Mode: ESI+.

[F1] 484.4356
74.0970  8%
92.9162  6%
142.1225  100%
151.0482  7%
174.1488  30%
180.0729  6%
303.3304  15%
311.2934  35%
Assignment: Best ion formula, uncertain: C29H58NO4+. Class: Fatty Acyls. RT 416 s.
Annotated peaks: m/z 74.0970 C4H12N+; m/z 142.1225 C8H16NO+; m/z 174.1488 C9H20NO2+

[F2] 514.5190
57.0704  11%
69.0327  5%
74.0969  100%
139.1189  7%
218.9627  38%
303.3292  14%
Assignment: Best ion formula, uncertain: C32H68NO3+. RT 417 s.
Annotated peaks: m/z 57.0704 C4H9+; m/z 69.0327 C4H5O+

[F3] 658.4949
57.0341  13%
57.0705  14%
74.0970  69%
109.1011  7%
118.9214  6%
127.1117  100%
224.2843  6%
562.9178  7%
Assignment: Low-mass fragments fit 127.1117 C8H15O+, 109.1011 C8H13+, 74.0970 C4H12N+. Candidate ion formulas, none certain: C40H69NO4P+ (score 0.24, explains 58%). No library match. RT 422 s.

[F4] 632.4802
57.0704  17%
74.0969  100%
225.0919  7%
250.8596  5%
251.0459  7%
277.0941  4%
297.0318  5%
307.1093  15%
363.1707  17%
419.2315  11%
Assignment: Low-mass fragments fit 74.0969 C4H12N+, 57.0704 C4H9+. Formula: undetermined. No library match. RT 425 s.

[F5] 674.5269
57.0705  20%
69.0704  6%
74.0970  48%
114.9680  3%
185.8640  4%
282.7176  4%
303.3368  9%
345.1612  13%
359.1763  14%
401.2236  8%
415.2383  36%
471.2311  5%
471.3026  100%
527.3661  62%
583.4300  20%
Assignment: Low-mass fragments fit 74.0970 C4H12N+, 69.0704 C5H9+, 57.0705 C4H9+. Formula: undetermined. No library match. RT 427 s.

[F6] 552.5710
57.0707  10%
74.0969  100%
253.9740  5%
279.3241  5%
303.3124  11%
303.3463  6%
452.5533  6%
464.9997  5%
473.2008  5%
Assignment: Candidate ion formulas, none certain: C36H74NO2+ (score 0.52, explains 33%). Top candidate: [M+H]+ of C36H73NO2. If C36H74NO2+: assigned ions: 74.0969 C4H12N+, 57.0707 C4H9+. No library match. RT 430 s.

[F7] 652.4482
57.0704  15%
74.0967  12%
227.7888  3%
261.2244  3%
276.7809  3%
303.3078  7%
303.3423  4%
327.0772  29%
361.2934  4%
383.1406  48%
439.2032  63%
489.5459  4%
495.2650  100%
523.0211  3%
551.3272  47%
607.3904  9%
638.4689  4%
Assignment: Low-mass fragments fit 74.0967 C4H12N+, 57.0704 C4H9+. Formula: undetermined. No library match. RT 432 s.

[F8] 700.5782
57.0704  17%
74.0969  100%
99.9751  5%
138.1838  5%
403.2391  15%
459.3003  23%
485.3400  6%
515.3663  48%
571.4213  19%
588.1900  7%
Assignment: Low-mass fragments fit 74.0969 C4H12N+, 57.0704 C4H9+. Candidate ion formulas, none certain: C44H79NO3P+ (score 0.16, explains 57%). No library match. RT 437 s.

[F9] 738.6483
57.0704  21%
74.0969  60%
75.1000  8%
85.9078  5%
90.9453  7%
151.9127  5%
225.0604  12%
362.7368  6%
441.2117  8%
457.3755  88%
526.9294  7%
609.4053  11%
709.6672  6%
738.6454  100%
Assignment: Low-mass fragments fit 74.0969 C4H12N+, 57.0704 C4H9+. Formula: undetermined. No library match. RT 454 s.

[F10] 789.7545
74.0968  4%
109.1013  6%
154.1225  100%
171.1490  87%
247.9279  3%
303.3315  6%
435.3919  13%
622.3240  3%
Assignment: Low-mass fragments fit 171.1490 C9H19N2O+, 154.1225 C9H16NO+, 109.1013 C8H13+. Formula: undetermined. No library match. RT 455 s.

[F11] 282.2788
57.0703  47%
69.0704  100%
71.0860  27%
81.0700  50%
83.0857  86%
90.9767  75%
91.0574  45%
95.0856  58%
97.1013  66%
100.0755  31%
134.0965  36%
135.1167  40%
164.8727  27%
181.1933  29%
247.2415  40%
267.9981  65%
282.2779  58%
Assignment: C18H36NO+; most likely C18H35NO as [M+H]+. No structure assigned. RT 506 s.
Annotated peaks: m/z 57.0703 C4H9+; m/z 69.0704 C5H9+; m/z 71.0860 C5H11+; m/z 81.0700 C6H9+; m/z 83.0857 C6H11+ (loss of C12H25NO); m/z 95.0856 C7H11+ (loss of C11H25NO); m/z 97.1013 C7H13+ (loss of C11H23NO); m/z 100.0755 C5H10NO+ (loss of C13H26); m/z 135.1167 C10H15+ (loss of C8H21NO); m/z 247.2415 C18H31+ (loss of H2O + NH3); m/z 282.2779 C18H36NO+ precursor

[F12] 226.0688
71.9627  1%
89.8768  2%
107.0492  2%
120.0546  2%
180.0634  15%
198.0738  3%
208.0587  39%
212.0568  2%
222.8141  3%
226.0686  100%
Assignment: Best ion formula, uncertain: C13H9N2O2+. What was isolated is the M+1 isotope of that ion. RT 538 s.

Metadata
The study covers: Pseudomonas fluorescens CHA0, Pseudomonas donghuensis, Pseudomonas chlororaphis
MS platform: Q Exactive HF
Preparation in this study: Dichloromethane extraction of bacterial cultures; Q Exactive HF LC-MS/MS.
Extract: dichloromethane
Data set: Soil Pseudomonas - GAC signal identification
